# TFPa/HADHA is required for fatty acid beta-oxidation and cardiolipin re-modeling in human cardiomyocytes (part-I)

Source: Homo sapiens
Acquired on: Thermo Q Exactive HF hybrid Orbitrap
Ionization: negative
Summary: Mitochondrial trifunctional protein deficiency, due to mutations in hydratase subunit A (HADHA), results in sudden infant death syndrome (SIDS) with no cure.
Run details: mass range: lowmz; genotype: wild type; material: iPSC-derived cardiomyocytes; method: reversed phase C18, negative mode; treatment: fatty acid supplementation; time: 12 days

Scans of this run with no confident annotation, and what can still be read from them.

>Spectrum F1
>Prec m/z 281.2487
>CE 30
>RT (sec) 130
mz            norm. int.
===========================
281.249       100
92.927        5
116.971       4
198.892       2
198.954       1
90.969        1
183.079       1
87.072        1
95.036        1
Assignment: Likely inorganic or metal-containing ion. Estimated probability 0.80.

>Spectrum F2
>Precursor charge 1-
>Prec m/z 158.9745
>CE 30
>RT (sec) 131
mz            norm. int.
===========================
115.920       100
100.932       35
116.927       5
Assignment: Likely inorganic or metal-containing ion. Estimated probability 0.80.

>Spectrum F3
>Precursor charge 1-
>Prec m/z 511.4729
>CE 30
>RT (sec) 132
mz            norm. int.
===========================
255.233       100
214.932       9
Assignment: Best ion formula, uncertain: C32H63O4-. Estimated probability 0.76.
Annotated peaks: 255.233 C16H31O2-

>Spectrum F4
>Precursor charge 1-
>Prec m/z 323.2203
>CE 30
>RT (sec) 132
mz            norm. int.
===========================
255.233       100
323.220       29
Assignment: Ion C17H32NaO4-, likely [M+Na-2H]- of C17H34O4; structure open. Likely class: Fatty Acyls. Another ion of the same compound would help confirm this. Estimated probability 0.89.
Annotated peaks: 323.220 precursor | 255.233 C16H31O2- loss of CHNaO2

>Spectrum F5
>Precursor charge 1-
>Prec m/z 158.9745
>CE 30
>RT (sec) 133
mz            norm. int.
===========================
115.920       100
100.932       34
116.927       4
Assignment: Likely inorganic or metal-containing ion. Estimated probability 0.80.

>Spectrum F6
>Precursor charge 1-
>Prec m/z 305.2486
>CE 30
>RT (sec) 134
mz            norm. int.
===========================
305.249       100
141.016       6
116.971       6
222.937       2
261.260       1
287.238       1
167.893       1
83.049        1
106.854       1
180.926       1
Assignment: Composition C20H33O2-; not identified further. This scan alone may not settle the call.

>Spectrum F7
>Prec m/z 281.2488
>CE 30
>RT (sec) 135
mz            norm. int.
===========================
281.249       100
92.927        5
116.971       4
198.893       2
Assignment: Best ion formula, uncertain: C18H33O2-.

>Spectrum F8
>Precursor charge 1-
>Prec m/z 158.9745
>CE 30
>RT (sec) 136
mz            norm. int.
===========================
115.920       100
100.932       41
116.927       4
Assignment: Likely inorganic or metal-containing ion. Estimated probability 0.80.

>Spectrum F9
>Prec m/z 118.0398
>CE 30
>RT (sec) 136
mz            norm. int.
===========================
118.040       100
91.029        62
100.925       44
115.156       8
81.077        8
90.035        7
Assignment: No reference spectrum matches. No confident formula. Mass differences fit HCN to 91.029.

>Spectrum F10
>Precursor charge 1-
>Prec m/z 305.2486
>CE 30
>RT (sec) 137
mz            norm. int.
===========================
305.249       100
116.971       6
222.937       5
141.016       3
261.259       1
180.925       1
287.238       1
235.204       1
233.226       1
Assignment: Composition C20H33O2-; not identified further.

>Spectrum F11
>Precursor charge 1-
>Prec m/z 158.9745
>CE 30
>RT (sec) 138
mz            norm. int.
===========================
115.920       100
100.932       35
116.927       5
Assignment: Likely inorganic or metal-containing ion. Estimated probability 0.80.

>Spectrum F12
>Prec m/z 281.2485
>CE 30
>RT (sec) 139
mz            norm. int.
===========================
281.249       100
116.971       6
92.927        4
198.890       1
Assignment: Likely inorganic or metal-containing ion. Estimated probability 0.80.

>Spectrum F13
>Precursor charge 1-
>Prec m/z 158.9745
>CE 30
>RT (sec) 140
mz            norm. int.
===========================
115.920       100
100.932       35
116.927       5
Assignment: Likely inorganic or metal-containing ion. Estimated probability 0.80.

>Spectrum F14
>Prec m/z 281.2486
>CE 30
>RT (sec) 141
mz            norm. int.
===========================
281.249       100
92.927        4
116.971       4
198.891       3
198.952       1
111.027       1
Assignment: Likely inorganic or metal-containing ion. Estimated probability 0.80.

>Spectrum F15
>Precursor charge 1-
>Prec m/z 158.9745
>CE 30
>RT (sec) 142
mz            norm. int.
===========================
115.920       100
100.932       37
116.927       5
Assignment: Likely inorganic or metal-containing ion. Estimated probability 0.80.

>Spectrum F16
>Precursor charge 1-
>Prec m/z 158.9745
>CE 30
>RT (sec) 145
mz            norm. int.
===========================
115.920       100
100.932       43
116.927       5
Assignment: Likely inorganic or metal-containing ion. Estimated probability 0.80.

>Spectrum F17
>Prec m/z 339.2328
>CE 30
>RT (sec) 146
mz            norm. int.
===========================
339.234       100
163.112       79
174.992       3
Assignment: [M-H]- of C23H32O2; best candidate, uncertain: 2,2`-Methylenebis(6-tert-butyl-p-cresol), Cc1cc(Cc2cc(C)cc(C(C)(C)C)c2O)c(O)c(C(C)(C)C)c1. Likely class: Benzene and substituted derivatives. This scan alone may not settle the call. Estimated probability 0.69.
Annotated peaks: 339.234 precursor | 163.112 C11H15O-
Structure candidates for C23H32O2 [M-H]-, most likely first: 69% 2,2`-Methylenebis(6-tert-butyl-p-cresol), Cc1cc(Cc2cc(C)cc(C(C)(C)C)c2O)c(O)c(C(C)(C)C)c1 | 31% something else

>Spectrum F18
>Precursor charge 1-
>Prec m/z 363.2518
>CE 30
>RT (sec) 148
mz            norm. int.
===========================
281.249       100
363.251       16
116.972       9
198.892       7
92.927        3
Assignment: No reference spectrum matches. Ranked ion formulas (unconfirmed): C20H34F3O2- (score 0.96, explains 54%). If right, neutral C20H35F3O2, [M-H]-.

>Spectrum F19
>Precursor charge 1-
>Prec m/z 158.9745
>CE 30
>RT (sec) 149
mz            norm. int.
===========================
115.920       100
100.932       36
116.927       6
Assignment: Likely inorganic or metal-containing ion. Estimated probability 0.80.

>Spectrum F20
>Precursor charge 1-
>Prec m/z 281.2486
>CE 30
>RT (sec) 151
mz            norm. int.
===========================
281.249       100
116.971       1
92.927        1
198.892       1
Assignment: Best ion formula, uncertain: C18H33O2-.

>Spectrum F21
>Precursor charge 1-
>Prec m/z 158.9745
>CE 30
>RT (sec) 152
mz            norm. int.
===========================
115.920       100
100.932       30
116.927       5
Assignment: Likely inorganic or metal-containing ion. Estimated probability 0.80.

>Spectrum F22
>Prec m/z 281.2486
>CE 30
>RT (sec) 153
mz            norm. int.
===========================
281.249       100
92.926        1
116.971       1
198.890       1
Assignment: Best ion formula, uncertain: C18H33O2-.
